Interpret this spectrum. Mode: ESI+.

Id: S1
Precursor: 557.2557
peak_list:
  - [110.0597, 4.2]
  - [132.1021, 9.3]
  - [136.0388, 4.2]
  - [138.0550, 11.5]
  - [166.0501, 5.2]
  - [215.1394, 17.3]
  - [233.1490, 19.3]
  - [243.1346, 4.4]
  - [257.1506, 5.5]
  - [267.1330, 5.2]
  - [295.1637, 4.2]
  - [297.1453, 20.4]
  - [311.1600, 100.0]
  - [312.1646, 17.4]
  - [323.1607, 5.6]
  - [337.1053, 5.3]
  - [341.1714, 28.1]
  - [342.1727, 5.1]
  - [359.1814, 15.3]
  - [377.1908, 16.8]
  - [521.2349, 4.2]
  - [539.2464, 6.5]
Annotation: Losses from the precursor: C12H20O10 to 233.1490. By mass alone: 138.0550 C7H8NO2+, 132.1021 C6H14NO2+. Observed at 0.6 min.

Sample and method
Organism: Homo sapiens
Instrument: maXis
Preparation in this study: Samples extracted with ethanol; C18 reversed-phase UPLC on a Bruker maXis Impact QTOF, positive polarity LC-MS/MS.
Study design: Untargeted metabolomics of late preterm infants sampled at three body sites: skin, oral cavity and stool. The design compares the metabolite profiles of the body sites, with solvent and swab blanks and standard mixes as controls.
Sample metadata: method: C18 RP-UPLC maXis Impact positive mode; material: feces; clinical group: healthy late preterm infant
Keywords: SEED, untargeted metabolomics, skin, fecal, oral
